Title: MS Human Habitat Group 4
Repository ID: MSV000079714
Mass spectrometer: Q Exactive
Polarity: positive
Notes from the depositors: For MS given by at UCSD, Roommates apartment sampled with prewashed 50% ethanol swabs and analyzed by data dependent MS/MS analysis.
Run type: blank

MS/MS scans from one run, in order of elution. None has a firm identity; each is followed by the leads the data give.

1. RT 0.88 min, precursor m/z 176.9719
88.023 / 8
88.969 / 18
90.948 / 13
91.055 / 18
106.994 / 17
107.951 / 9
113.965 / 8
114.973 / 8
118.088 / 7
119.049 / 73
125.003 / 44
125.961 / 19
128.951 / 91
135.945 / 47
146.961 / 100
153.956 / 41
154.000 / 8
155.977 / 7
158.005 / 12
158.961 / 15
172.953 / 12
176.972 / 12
Likely inorganic or metal-containing ion. Confidence 0.80.

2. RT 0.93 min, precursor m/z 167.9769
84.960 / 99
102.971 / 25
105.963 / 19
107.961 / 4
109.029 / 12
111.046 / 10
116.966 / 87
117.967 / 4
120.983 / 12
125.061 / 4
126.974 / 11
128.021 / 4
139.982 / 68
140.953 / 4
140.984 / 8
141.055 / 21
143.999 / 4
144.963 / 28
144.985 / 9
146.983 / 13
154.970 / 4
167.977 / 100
Likely inorganic or metal-containing ion. Confidence 0.80.

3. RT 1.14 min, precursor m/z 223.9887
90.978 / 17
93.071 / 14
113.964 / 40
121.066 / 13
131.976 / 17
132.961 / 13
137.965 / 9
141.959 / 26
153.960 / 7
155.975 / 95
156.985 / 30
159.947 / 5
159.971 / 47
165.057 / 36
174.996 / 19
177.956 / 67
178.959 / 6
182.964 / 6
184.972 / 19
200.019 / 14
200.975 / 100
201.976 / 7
Likely inorganic or metal-containing ion. Confidence 0.80.

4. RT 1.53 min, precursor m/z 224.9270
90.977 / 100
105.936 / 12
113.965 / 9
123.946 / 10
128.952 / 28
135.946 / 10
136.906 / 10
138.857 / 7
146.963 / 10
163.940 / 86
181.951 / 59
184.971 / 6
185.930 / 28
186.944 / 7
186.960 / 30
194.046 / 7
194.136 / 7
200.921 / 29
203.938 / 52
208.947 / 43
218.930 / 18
Likely inorganic or metal-containing ion. Confidence 0.80.

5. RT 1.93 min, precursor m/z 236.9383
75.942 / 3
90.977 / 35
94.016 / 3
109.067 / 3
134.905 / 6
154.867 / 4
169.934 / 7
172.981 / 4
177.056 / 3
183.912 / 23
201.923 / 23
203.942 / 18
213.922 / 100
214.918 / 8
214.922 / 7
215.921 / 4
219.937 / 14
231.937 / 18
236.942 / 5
Likely inorganic or metal-containing ion. Confidence 0.80.

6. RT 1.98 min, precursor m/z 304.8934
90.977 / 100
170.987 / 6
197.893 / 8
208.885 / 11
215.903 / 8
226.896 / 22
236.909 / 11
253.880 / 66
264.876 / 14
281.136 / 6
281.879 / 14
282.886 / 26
Likely inorganic or metal-containing ion. Confidence 0.80.

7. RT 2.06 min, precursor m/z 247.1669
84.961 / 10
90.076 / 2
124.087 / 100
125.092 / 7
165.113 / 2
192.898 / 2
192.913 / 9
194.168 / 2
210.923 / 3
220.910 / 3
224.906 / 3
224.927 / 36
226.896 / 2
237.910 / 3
Ion formula probably C12H19N6+. Confidence 0.68.
Assigned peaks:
  124.087 C6H10N3+

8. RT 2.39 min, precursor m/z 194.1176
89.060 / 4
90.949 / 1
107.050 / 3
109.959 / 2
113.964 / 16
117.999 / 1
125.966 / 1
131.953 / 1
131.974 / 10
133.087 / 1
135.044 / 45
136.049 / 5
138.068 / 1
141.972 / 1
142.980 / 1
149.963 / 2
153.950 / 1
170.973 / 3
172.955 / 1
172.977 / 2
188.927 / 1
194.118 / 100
Ion formula probably C11H16NO2+. Confidence 0.85.
Structure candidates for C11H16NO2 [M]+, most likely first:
  (4-carboxyphenyl)methyl-trimethylazanium, C[N+](C)(C)Cc1ccc(C(=O)O)cc1: 12%
  none of these: 88%
Assigned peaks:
  194.118 C11H16NO2+ precursor
  135.044 C8H7O2+
  107.050 C7H7O+

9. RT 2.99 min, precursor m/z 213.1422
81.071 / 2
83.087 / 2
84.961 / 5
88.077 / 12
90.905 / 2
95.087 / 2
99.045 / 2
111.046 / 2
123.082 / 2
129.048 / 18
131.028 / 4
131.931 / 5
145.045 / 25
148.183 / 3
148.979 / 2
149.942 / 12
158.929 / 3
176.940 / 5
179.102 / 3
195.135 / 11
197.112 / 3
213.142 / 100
Small ions: 81.071 C6H9+.

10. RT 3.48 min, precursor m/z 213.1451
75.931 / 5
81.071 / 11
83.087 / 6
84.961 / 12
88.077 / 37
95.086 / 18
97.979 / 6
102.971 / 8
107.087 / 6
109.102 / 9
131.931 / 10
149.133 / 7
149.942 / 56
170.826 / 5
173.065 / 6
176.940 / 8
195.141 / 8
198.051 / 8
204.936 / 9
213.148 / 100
No annotation.

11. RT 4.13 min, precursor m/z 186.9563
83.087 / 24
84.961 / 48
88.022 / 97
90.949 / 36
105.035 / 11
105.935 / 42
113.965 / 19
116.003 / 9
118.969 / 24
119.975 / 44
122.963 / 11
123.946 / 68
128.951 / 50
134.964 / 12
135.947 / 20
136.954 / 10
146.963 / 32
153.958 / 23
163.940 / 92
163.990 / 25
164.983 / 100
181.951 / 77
Likely inorganic or metal-containing ion. Confidence 0.80.

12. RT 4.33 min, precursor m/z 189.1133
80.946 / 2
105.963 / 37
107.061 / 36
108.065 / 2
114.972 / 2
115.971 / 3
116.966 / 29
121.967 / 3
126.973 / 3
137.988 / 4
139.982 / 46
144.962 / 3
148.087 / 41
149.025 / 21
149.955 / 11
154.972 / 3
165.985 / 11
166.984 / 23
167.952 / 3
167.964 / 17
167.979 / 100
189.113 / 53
Ion formula probably C10H13N4+. May be an in-source fragment. Some main peaks are unassigned, so the spectrum may be mixed.

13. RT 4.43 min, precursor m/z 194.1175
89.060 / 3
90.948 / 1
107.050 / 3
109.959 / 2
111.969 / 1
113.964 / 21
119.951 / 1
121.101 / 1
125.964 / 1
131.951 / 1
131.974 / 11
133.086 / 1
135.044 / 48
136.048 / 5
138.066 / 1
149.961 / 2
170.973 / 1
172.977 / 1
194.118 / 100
Ion formula probably C11H16NO2+. Confidence 0.85.
Structure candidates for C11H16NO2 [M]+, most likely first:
  (4-carboxyphenyl)methyl-trimethylazanium, C[N+](C)(C)Cc1ccc(C(=O)O)cc1: 12%
  none of these: 88%
Assigned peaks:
  194.118 C11H16NO2+ precursor
  135.044 C8H7O2+
  107.050 C7H7O+

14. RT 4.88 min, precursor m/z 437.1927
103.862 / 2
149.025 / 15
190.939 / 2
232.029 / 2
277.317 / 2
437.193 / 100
Ion formula probably C21H34KO7+. This scan alone may not settle the call.

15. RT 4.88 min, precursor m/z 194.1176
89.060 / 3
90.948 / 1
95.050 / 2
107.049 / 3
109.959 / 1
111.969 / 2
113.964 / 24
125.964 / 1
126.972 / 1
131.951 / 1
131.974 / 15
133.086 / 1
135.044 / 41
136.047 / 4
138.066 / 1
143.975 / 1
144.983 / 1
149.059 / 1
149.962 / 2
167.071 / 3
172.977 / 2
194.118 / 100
Ion formula probably C11H16NO2+. Confidence 0.85.
Structure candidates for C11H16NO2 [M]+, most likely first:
  (4-carboxyphenyl)methyl-trimethylazanium, C[N+](C)(C)Cc1ccc(C(=O)O)cc1: 12%
  none of these: 88%
Assigned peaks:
  194.118 C11H16NO2+ precursor
  135.044 C8H7O2+
  107.049 C7H7O+
  95.050 C6H7O+

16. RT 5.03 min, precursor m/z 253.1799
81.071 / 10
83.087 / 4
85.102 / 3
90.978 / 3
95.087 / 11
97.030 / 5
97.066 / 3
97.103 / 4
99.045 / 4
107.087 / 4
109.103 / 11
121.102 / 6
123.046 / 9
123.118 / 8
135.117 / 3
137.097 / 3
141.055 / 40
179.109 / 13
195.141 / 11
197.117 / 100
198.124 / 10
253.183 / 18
Likely formula C15H24O3 ([M+H]+, ion C15H25O3+). This scan alone may not settle the call. Confidence 0.72.
Assigned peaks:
  253.183 C15H25O3+ precursor
  197.117 C11H17O3+
  141.055 C7H9O3+
  121.102 C9H13+
  107.087 C8H11+
  97.030 C5H5O2+
  83.087 C6H11+

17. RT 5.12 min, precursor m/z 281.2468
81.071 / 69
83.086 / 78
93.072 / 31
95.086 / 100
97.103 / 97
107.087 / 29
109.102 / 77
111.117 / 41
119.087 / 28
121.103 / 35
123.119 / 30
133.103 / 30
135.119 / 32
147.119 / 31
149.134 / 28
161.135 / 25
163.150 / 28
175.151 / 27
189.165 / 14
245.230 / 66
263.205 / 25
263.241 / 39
The ion is C18H33O2+. This scan alone may not settle the call.

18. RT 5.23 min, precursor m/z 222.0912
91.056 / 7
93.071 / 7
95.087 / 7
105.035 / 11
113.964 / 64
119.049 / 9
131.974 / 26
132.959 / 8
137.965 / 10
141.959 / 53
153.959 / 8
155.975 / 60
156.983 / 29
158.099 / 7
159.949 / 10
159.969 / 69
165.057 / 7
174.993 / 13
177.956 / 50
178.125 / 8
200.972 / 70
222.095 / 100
Probably not a sample metabolite as such: iron adduct ion, FeC8H22O3+. Confidence 0.62.

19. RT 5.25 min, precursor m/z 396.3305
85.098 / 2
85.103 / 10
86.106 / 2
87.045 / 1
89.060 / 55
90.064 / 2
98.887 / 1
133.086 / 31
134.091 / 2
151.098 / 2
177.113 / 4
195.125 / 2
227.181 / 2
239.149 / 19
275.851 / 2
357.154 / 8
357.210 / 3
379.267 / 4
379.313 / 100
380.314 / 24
The ion is C20H46NO6+. This scan alone may not settle the call.

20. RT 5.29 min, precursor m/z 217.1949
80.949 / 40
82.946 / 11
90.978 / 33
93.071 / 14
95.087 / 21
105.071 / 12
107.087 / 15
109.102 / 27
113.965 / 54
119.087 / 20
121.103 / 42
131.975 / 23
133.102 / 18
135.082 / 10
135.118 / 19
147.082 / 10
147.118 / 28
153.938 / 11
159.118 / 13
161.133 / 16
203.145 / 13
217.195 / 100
Ion formula probably C16H25+.

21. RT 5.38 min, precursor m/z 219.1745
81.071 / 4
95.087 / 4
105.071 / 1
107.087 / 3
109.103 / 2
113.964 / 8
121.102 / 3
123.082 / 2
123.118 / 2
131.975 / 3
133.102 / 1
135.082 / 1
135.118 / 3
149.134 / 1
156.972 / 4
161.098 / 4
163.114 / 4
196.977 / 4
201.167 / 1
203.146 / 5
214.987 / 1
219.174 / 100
The ion is C15H23O+.

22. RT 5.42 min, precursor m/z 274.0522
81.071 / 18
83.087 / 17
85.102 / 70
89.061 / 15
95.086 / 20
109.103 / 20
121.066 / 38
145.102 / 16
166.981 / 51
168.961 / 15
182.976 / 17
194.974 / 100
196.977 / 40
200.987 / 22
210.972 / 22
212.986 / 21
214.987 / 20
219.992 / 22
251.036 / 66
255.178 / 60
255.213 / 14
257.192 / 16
Small ions: 95.086 C7H11+.
